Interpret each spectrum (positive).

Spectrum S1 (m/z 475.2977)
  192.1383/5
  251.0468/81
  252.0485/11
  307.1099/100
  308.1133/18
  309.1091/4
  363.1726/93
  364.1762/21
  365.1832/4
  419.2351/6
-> Peaks explained: 363.1726 C20H28O4P+, 307.1099 C16H20O4P+. C28H44O4P+; most likely C28H43O4P as [M+H]+. No structure assigned. Likely class: Organic phosphoric acids and derivatives. Retention 10.5 min.
Possible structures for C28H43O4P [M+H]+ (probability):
30% bis(2,4-ditert-butylphenyl) hydrogen phosphate, CC(C)(C)c1ccc(OP(=O)(O)Oc2ccc(C(C)(C)C)cc2C(C)(C)C)c(C(C)(C)C)c1
7% bis(2,6-ditert-butylphenyl) hydrogen phosphate, CC(C)(C)c1cccc(C(C)(C)C)c1OP(=O)(O)Oc1c(C(C)(C)C)cccc1C(C)(C)C
4% CC(C)(C)CC(C)(C)c1ccc(OP(=O)(O)Oc2ccc(C(C)(C)CC(C)(C)C)cc2)cc1
3% bis(3,5-ditert-butylphenyl) hydrogen phosphate, CC(C)(C)c1cc(OP(=O)(O)Oc2cc(C(C)(C)C)cc(C(C)(C)C)c2)cc(C(C)(C)C)c1
56% none of these

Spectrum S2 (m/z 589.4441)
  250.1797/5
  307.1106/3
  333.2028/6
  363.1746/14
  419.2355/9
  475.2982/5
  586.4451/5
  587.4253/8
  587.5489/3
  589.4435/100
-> Unassigned. Retention 10.5 min.

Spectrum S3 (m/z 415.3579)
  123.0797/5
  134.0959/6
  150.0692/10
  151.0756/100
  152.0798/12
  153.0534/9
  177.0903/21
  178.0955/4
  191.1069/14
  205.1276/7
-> Formula candidates: C28H47O2+ 0.52. Retention 10.5 min.

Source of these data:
Source given for the study: food metagenome
Mass spectrometer: maXis
Preparation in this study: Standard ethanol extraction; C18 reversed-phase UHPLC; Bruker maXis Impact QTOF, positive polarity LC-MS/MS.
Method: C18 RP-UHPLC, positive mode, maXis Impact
Material: poppy seed
Extract: ethanol
Title: GFOP - Food - Plate11 grain nut
Tags: Global FoodOmics, GFOP, food, grain, nut, metabolome
Accession: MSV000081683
